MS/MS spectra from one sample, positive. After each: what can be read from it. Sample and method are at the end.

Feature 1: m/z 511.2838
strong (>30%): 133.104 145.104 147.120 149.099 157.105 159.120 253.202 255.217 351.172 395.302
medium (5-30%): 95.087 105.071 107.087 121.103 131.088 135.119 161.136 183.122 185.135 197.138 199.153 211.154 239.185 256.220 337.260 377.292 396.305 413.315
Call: Small ions: 107.087 C8H11+, 95.087 C7H11+. No confident formula. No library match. Eluted at 4.5 min.

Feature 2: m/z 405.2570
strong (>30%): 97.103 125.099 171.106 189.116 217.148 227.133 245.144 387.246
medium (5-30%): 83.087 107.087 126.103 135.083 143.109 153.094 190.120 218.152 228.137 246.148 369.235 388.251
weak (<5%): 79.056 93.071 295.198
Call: Neutral losses: H2O to 387.246, 2 H2O to 369.235. Small ions: 107.087 C8H11+. No confident formula. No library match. Eluted at 4.7 min.

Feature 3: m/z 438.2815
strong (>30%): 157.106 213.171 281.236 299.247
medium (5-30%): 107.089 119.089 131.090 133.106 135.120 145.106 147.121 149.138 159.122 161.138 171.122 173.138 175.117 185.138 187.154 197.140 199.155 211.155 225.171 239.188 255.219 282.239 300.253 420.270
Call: Tentative composition C22H41NNaO6+. Another ion of the same compound would help confirm this. Eluted at 4.1 min.

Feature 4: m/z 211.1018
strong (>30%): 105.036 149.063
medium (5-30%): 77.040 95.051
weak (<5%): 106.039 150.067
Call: Small ions: 77.040 C6H5+. No confident formula. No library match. Eluted at 4.2 min.

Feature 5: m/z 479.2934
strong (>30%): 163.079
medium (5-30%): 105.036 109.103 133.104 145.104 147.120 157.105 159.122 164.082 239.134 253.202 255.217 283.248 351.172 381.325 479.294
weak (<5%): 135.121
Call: Candidate ion formulas, none certain: C26H43N2O4S+ (89% of fragment height). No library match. Eluted at 4.4 min.

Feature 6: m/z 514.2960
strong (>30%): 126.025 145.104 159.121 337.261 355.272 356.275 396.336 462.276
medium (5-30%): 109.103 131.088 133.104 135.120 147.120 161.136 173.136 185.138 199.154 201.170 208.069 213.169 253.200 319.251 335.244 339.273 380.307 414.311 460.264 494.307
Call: Neutral losses: 3 H2O to 460.264. Small ions: 109.103 C8H13+. No confident formula. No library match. Eluted at 4.3 min.

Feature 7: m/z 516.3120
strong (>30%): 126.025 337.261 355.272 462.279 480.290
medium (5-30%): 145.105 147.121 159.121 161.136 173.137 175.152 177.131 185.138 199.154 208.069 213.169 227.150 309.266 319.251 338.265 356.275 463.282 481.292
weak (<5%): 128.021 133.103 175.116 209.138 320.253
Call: Neutral losses: 2 H2O to 480.290, 3 H2O to 462.279. No confident formula. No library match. Eluted at 4.2 min.

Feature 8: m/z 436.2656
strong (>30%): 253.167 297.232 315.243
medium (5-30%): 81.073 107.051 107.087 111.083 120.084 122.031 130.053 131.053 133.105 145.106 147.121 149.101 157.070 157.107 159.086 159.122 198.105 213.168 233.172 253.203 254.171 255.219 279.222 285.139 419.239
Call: Neutral losses: NH3 to 419.239. Candidate ion formulas, none certain: C23H38N3O3S+ (87% of fragment height). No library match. Eluted at 4.1 min.

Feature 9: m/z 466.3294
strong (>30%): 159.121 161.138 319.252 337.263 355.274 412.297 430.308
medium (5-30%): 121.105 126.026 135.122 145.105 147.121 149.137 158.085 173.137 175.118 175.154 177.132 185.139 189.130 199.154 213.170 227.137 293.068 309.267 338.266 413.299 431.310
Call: Neutral losses: 2 H2O to 430.308, 3 H2O to 412.297. No confident formula. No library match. Eluted at 4.6 min.

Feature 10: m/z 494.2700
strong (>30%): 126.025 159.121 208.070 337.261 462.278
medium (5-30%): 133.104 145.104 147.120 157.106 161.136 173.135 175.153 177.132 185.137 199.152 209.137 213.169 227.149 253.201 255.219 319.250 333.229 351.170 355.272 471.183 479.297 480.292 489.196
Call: Candidate ion formulas, none certain: C25H40N3O5S+ (81% of fragment height). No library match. Eluted at 4.3 min.

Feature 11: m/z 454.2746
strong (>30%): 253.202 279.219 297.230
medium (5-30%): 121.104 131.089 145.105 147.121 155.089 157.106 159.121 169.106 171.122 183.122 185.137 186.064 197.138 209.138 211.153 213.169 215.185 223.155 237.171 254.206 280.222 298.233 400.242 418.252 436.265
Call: Neutral losses: 2 H2O to 418.252. Candidate ion formulas, none certain: C23H40N3O4S+ (100% of fragment height). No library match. Eluted at 4.6 min.

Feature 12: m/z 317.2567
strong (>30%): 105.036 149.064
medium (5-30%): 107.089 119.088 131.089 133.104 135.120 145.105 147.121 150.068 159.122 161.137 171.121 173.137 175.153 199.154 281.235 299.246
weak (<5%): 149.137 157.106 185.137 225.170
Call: Neutral losses: H2O to 299.246, 2 H2O to 281.235. No confident formula. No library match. Eluted at 4.2 min.

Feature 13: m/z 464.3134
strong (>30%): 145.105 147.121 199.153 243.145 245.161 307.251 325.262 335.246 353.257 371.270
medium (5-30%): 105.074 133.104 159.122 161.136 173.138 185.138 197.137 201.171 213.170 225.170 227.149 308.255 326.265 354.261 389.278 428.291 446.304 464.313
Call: Neutral losses: H2O to 446.304, 2 H2O to 428.291, C2H5NO2 to 389.278. No confident formula. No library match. Eluted at 4.2 min.

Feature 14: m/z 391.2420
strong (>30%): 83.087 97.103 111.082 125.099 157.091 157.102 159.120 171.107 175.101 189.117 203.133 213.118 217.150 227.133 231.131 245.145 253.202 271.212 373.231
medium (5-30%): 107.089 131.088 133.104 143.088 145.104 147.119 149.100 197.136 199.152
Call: Neutral losses: H2O to 373.231. Small ions: 157.102 C12H13+. No confident formula. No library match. Eluted at 4.4 min.

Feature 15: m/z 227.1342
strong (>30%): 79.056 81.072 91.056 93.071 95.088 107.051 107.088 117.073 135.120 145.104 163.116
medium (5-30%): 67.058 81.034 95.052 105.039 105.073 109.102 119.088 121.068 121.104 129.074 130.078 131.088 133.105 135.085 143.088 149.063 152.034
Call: Small ions: 109.102 C8H13+, 93.071 C7H9+, 79.056 C6H7+. No confident formula. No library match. Eluted at 4.2 min.

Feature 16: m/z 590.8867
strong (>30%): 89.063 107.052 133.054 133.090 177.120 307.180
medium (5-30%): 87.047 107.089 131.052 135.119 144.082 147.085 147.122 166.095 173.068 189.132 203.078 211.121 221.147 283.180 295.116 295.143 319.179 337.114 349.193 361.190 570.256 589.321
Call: Small ions: 144.082 C10H10N+. No confident formula. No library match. Eluted at 4.1 min.

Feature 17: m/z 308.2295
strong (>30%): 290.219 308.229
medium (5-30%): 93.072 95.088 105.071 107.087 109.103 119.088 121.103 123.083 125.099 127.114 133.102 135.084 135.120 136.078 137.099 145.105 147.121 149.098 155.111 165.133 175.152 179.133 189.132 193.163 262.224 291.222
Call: Neutral losses: H2O to 290.219, CH2O2 to 262.224. Small ions: 107.087 C8H11+, 105.071 C8H9+. No confident formula. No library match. Eluted at 4.3 min.

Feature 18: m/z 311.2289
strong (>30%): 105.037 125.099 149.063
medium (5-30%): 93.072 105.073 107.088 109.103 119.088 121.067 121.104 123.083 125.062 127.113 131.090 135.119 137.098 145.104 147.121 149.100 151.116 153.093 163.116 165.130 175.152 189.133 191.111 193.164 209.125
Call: Small ions: 127.113 C8H15O+. No confident formula. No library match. Eluted at 4.4 min.

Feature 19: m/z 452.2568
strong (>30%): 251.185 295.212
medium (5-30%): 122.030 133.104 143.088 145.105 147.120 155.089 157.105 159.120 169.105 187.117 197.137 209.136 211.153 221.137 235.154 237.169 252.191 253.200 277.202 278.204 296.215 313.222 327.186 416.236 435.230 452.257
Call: Neutral losses: NH3 to 435.230, 2 H2O to 416.236. Candidate ion formulas, none certain: C23H38N3O4S+ (96% of fragment height). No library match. Eluted at 4.5 min.

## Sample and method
Sample origin: Homo sapiens
Instrument: maXis
Study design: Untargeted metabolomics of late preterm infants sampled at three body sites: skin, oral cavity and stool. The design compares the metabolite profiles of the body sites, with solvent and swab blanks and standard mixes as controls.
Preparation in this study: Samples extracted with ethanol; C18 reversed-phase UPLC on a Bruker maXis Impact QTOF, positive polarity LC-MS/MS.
Method: C18 RP-UPLC maXis Impact positive mode
Material: feces
Clinical group: healthy late preterm infant
Keywords: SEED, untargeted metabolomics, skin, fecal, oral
